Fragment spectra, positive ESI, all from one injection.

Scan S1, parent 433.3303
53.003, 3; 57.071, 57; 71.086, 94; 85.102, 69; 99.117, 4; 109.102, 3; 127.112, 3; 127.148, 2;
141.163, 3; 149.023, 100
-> C27H45O4+; most likely C27H44O4 as [M+H]+. No structure assigned. Confidence 0.92. tR 2664 s.
Fragment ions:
57.071 C4H9+
71.086 C5H11+
85.102 C6H13+
149.023 C8H5O3+
Ranked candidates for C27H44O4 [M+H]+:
CC(C)CCCCCCCOC(=O)c1ccccc1C(=O)OCCCCCCC(C)C 14%
2-O-decyl 1-O-nonyl benzene-1,2-dicarboxylate, CCCCCCCCCCOC(=O)c1ccccc1C(=O)OCCCCCCCCC 9%
none of these 77%

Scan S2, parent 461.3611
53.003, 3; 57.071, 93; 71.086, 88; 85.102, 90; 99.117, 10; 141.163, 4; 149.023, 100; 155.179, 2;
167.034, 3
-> Tentatively CC(C)CCCCCCCCOC(=O)c1ccccc1C(=O)OCCCCCCCC(C)C or a related isomer (C29H48O4, [M+H]+). Class: Benzene and substituted derivatives. Confidence 0.51. tR 2660 s.
Fragment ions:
57.071 C4H9+
71.086 C5H11+
85.102 C6H13+
99.117 C7H15+
149.023 C8H5O3+
Ranked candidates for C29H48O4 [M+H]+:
CC(C)CCCCCCCCOC(=O)c1ccccc1C(=O)OCCCCCCCC(C)C 16%
1-O-decyl 2-O-undecyl benzene-1,2-dicarboxylate, CCCCCCCCCCCOC(=O)c1ccccc1C(=O)OCCCCCCCCCC 8%
CC(C)CCCCCCCCCCOC(=O)c1ccccc1C(=O)OCCCCCC(C)C 5%
1-O-decyl 2-O-(9-methyldecyl) benzene-1,2-dicarboxylate, CCCCCCCCCCOC(=O)c1ccccc1C(=O)OCCCCCCCCC(C)C 4%
2-O-(8-methylnonyl) 1-O-undecyl benzene-1,2-dicarboxylate, CCCCCCCCCCCOC(=O)c1ccccc1C(=O)OCCCCCCCC(C)C 3%
none of these 64%

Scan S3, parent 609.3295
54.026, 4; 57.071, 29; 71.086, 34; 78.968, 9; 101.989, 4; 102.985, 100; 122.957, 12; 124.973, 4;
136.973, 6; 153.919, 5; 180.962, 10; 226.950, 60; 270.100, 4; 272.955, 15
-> Ion formula probably C30H57O6S3+. Confidence 0.57. tR 2669 s.
Fragment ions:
57.071 C4H9+
71.086 C5H11+
78.968 CH3S2+
102.985 C3H3O2S+
122.957 C2H3O2S2+
124.973 C2H5O2S2+
136.973 C3H5O2S2+
180.962 C4H5O4S2+

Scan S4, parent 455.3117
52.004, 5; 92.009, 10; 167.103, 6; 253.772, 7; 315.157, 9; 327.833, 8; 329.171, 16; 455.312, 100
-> Ion formula C27H44NaO4+; adduct and structure open. This ion alone may not settle the call. tR 2669 s.

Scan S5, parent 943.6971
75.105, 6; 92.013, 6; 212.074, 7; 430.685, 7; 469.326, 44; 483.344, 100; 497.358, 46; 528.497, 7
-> C58H96NaO8+; most likely C29H48O4 as [2M+Na]+. No structure assigned. Class: Benzene and substituted derivatives. This ion alone may not settle the call. Confidence 0.86. tR 2661 s.
Fragment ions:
483.344 C29H48NaO4+

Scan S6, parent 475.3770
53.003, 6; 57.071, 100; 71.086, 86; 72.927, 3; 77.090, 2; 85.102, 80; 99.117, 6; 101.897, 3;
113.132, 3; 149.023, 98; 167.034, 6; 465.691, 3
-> C30H51O4+; most likely C30H50O4 as [M+H]+. No structure assigned. Class: Benzene and substituted derivatives. Confidence 0.88. tR 2677 s.
Fragment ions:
53.003 C3HO+
57.071 C4H9+
71.086 C5H11+
85.102 C6H13+
99.117 C7H15+
149.023 C8H5O3+
167.034 C8H7O4+
Ranked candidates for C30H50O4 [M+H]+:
bis(9-methyldecyl) benzene-1,2-dicarboxylate, CC(C)CCCCCCCCOC(=O)c1ccccc1C(=O)OCCCCCCCCC(C)C 15%
Diundecyl phthalate, CCCCCCCCCCCOC(=O)c1ccccc1C(=O)OCCCCCCCCCCC 7%
bis(3,7,7-trimethyloctyl) benzene-1,2-dicarboxylate, CC(CCCC(C)(C)C)CCOC(=O)c1ccccc1C(=O)OCCC(C)CCCC(C)(C)C 5%
none of these 73%

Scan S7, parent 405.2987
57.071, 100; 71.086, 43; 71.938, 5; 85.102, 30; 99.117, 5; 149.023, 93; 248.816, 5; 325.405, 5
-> C25H41O4+; most likely C25H40O4 as [M+H]+. No structure assigned. Class: Benzene and substituted derivatives. Confidence 0.98. tR 2662 s.
Fragment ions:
57.071 C4H9+
71.086 C5H11+
85.102 C6H13+
99.117 C7H15+
149.023 C8H5O3+
Ranked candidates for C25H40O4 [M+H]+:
1-O-heptyl 2-O-(8-methylnonyl) benzene-1,2-dicarboxylate, CCCCCCCOC(=O)c1ccccc1C(=O)OCCCCCCCC(C)C 20%
CC(C)CCCCCCCOC(=O)c1ccccc1C(=O)OCCCCC(C)C (in silico) 10%
CC(C)CCCCCCOC(=O)c1ccccc1C(=O)OCCCCCC(C)C 5%
CCCCCCCCCCOC(=O)c1ccccc1C(=O)OC(C(C)C)C(C)C 4%
none of these 61%

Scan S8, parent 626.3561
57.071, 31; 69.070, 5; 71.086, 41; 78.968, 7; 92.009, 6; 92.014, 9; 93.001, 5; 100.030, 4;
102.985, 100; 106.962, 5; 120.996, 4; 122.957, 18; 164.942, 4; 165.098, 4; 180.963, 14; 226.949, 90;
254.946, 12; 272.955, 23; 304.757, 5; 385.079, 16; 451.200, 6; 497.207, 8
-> Ion formula probably C30H60NO6S3+. Confidence 0.54. tR 2666 s.
Fragment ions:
57.071 C4H9+
69.070 C5H9+
71.086 C5H11+
78.968 CH3S2+
93.001 C2H5O2S+
102.985 C3H3O2S+
106.962 C2H3OS2+
120.996 C3H5O3S+
122.957 C2H3O2S2+
180.963 C4H5O4S2+
451.200 C21H39O4S3+ (loss of C9H21NO2)
497.207 C22H41O6S3+ (loss of C8H19N)
Ranked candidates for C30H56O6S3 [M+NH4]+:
CCCCC(CC)COC(=O)CSSC(SCC(=O)OCC(CC)CCCC)C(=O)OCC(CC)CCCC (in silico) 13%
none of these 87%

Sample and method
Acquired on: Q Exactive
Sample: method: iterative inclusion list acquisition; run type: pooled QC
Data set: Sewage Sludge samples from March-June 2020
